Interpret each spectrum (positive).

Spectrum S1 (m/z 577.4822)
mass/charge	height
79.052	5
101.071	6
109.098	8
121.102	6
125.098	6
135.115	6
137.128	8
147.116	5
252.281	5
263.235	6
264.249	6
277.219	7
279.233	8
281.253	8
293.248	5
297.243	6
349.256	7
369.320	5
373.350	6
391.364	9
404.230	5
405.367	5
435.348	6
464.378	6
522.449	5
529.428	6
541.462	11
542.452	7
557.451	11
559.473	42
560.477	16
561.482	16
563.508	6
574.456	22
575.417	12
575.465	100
Losses from the precursor: H2O to 559.473, 2 H2O to 541.462. Ion formula probably C36H65O5+. Retention 12.0 min.

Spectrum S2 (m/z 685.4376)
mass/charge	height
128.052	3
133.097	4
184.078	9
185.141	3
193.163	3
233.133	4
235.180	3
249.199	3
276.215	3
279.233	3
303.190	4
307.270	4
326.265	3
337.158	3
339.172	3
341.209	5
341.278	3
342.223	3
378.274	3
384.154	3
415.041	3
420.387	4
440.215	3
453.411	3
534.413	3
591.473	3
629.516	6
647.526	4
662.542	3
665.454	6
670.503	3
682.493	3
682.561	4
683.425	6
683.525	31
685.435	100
Ion formula C42H63NaO4P+; adduct and structure open. Another ion of the same compound would help confirm this. Retention 12.0 min.

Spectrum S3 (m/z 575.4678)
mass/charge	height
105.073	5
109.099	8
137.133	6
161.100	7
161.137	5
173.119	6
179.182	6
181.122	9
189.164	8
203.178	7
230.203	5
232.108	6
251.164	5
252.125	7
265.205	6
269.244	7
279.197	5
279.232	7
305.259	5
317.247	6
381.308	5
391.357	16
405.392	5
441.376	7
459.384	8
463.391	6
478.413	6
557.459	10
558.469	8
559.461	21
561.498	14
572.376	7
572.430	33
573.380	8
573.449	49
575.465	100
Losses from the precursor: H2O to 557.459. Ion formula probably C36H63O5+. Retention 12.0 min.

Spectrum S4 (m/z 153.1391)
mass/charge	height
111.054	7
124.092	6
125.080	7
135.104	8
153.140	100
Ion formula probably C9H17N2+. Retention 12.1 min.

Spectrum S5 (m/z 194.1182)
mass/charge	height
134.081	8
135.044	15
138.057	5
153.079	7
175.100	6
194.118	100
Losses from the precursor: C4H8 to 138.057, C3H9N to 135.044. C11H16NO2+; most likely C11H15NO2 as [M+H]+. No structure assigned. Estimated probability 0.85. Retention 12.1 min.
Candidates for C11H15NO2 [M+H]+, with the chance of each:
  1,3-Benzodioxolylbutanamine, CCC(N)Cc1ccc2c(c1)OCO2: 15%
  N-(1,3-benzodioxol-5-ylmethyl)propan-2-amine, CC(C)NCc1ccc2c(c1)OCO2: 3%
  4-(hydroxymethyl)-N-propylbenzamide, CCCNC(=O)c1ccc(CO)cc1: 3%
  not listed: 79%

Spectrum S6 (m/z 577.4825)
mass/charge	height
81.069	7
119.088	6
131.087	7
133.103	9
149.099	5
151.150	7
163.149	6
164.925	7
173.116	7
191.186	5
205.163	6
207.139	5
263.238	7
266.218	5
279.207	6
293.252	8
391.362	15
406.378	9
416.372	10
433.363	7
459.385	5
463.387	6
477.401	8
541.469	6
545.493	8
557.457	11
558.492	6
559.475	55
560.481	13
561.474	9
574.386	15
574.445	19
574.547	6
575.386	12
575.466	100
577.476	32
Losses from the precursor: H2O to 559.475. Ion formula probably C36H65O5+. Retention 12.1 min.

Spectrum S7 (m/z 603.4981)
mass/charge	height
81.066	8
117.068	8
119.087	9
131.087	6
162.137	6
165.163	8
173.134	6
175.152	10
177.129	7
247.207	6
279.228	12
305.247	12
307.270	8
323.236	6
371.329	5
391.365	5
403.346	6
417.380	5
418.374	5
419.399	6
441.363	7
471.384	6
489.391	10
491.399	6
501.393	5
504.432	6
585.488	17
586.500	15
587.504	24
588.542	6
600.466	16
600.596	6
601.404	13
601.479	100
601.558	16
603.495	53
Losses from the precursor: H2O to 585.488. Ion formula probably C38H67O5+. Retention 12.1 min.

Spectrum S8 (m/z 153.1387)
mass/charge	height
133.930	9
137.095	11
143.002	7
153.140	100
Ion formula probably C9H17N2+. Retention 12.1 min.

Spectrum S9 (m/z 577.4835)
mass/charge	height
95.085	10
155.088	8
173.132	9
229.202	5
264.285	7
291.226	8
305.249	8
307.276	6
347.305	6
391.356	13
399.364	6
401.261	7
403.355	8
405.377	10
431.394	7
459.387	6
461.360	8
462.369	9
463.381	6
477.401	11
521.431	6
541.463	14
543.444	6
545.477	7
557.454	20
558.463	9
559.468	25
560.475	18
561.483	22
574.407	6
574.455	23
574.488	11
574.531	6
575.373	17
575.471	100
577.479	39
Losses from the precursor: H2O to 559.468, 2 H2O to 541.463. Ion formula probably C36H65O5+. Retention 12.1 min.

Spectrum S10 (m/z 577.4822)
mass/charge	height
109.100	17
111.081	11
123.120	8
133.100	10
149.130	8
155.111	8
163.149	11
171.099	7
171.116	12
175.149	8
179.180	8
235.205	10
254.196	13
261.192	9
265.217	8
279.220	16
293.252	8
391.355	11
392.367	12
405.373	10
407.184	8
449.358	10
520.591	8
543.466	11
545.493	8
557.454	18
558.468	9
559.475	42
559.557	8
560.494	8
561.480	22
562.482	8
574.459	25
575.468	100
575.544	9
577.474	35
Losses from the precursor: H2O to 559.475. Ion formula probably C36H65O5+. Retention 12.1 min.

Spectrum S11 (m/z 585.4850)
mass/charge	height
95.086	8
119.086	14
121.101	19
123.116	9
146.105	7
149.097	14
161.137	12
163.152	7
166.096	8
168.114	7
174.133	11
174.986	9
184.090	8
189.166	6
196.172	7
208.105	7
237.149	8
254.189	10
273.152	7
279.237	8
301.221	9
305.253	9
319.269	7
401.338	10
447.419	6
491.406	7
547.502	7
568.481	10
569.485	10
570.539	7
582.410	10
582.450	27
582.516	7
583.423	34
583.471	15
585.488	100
Ion formula probably C38H65O4+. This scan alone may not settle the call. Retention 12.1 min.

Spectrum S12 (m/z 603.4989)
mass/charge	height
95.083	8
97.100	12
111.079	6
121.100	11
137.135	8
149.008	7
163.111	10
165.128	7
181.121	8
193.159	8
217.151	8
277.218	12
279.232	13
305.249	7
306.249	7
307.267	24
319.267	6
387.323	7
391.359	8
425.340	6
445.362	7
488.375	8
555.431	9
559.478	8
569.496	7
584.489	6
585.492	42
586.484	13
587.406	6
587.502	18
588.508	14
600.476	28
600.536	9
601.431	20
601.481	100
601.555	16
Losses from the precursor: H2O to 585.492. Ion formula probably C38H67O5+. Retention 12.1 min.

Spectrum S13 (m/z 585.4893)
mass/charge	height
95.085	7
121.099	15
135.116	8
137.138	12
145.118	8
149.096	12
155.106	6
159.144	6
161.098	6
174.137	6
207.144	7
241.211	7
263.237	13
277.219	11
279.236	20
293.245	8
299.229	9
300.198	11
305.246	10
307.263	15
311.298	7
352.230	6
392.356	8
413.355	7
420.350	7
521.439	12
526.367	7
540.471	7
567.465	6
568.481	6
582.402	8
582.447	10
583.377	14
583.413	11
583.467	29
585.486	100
Ion formula probably C38H65O4+. This scan alone may not settle the call. Retention 12.1 min.

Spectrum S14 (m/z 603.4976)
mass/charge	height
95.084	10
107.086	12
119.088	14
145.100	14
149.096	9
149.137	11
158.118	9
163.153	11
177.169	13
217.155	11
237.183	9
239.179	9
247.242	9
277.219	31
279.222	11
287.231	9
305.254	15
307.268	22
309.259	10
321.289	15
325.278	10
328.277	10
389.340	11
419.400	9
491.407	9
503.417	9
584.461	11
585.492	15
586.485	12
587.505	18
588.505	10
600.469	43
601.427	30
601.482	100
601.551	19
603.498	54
Ion formula probably C38H67O5+. Retention 12.2 min.

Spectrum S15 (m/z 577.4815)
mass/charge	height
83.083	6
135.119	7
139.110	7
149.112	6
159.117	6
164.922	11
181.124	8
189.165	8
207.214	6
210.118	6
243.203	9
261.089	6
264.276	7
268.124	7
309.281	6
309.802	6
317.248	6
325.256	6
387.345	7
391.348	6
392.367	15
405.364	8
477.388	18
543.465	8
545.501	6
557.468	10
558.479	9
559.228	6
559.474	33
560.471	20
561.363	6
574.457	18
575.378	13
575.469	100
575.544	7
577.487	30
Losses from the precursor: H2O to 559.474. Ion formula probably C36H65O5+. Retention 12.2 min.

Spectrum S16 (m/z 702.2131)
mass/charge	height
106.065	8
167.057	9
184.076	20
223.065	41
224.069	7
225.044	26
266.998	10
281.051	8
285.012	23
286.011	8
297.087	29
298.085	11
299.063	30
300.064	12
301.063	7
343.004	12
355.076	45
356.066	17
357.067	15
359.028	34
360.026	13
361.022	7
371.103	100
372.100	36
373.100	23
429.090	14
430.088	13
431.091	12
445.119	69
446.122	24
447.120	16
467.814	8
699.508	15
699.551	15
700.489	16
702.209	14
Likely siloxane background ion. Estimated probability 0.95. Retention 12.2 min.

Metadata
Source: Mus musculus
Instrument: maXis
Sample metadata: antibiotics: none; method: reverse phase C18, ESI positive, maXis Impact HD; genotype: Cd8a knockout; treatment: high-fat diet; strain: C57Bl/6; material: feces; time: 6 months; health: NASH, obesity, CD8KO; extract: ethanol-water (9:1)
Title: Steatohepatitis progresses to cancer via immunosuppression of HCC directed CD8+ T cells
